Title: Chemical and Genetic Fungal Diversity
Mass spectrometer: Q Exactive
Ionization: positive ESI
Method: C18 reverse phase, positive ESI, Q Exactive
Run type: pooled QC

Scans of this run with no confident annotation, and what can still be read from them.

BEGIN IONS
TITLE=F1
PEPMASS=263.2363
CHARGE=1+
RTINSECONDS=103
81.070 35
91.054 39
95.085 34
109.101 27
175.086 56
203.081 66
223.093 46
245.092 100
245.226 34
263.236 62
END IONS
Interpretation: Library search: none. Formula: undetermined. Precursor loses H2O to 245.226. Low-mass fragments fit 109.101 C8H13+, 95.085 C7H11+, 91.054 C7H7+, 81.070 C6H9+.

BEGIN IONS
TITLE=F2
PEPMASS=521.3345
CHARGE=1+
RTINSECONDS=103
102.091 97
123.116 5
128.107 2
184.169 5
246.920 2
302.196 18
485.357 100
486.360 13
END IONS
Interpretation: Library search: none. Formula: undetermined. Precursor loses HCl to 485.357. Low-mass fragments fit 123.116 C9H15+, 102.091 C5H12NO+.

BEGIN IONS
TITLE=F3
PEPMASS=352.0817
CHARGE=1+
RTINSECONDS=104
130.065 7 C9H8N+
178.041 7 C10H9ClN+
190.086 8 C11H12NO2+
245.024 9 C10H11Cl2N2O+
257.024 19 C11H11Cl2N2O+ (loss of C2H9NO3)
287.034 90 C12H13Cl2N2O2+ (loss of CH7NO2)
288.037 7
299.034 100 C13H13Cl2N2O2+ (loss of 2 H2O + NH3)
300.037 9
317.044 17 C13H15Cl2N2O3+ (loss of H2O + NH3)
END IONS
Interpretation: [M+NH4]+ of C13H16Cl2N2O4; best candidate, uncertain: CC(=O)Nc1ccc(C(O)C(CO)NC(=O)C(Cl)Cl)cc1. Likely class: Benzene and substituted derivatives. Confidence 0.67.
Structure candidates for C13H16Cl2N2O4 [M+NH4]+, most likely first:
- CC(=O)Nc1ccc(C(O)C(CO)NC(=O)C(Cl)Cl)cc1: 0.67
- CC(=O)Nc1cccc(C(O)C(CO)NC(=O)C(Cl)Cl)c1 (in silico): 0.03
- none of these: 0.30

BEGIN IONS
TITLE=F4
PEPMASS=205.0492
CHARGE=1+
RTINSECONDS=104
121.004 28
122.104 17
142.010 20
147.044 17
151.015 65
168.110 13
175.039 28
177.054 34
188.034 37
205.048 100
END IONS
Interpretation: Probably not a sample metabolite as such: calcium adduct ion, CaC5H13N2O4+. Confidence 0.63.

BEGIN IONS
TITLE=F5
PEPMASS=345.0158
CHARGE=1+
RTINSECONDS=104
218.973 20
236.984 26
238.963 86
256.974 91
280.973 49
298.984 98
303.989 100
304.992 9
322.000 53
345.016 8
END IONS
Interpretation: Reads as inorganic or metal-containing ion. Confidence 0.80.

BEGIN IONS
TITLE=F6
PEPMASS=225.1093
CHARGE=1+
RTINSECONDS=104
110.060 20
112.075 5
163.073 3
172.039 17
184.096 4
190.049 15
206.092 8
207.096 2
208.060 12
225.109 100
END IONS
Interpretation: Ion formula probably C10H18NaO4+. This scan alone may not settle the call.

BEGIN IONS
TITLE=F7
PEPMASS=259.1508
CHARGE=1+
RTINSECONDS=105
130.065 3
151.072 19
165.088 100 C6H9N6+ (loss of C3H10O3)
166.090 3
175.075 3
195.098 66 C7H11N6O+ (loss of C2H8O2)
203.070 7
227.125 20 C8H15N6O2+ (loss of CH4O)
231.065 22
241.049 4
END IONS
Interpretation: C9H19N6O3+; most likely C9H18N6O3 as [M+H]+. No structure assigned. This scan alone may not settle the call. Confidence 0.76.
Structure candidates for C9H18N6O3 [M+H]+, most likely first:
- COCNc1nc(NCOC)nc(NCOC)n1: 0.27
- COCNc1nc(N)nc(N(COC)COC)n1: 0.07
- 4-N,5-N,6-N-tris(methoxymethyl)triazine-4,5,6-triamine, COCNc1nnnc(NCOC)c1NCOC: 0.05
- none of these: 0.61

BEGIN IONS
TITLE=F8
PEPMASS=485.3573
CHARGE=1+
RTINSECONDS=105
84.081 4
102.091 100 C5H12NO+
103.094 3
123.117 9 C9H15+
128.107 5 C7H14NO+
184.169 9 C11H22NO+
259.084 3
272.080 4
302.195 14 C15H28NO5+
485.357 53 C26H49N2O6+ (precursor)
END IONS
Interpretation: [M+H]+ of C26H48N2O6, probably CC1(C)CC(OC(=O)CCC(=O)OC2CC(C)(C)N(CCO)C(C)(C)C2)CC(C)(C)N1CCO. Likely class: Piperidines. Confidence 0.72.
Structure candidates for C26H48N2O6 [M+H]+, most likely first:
- CC1(C)CC(OC(=O)CCC(=O)OC2CC(C)(C)N(CCO)C(C)(C)C2)CC(C)(C)N1CCO: 0.72
- CCON1C(C)(C)CC(OC(=O)CCC(=O)OC2CC(C)(C)N(OCC)C(C)(C)C2)CC1(C)C: 0.04
- none of these: 0.24
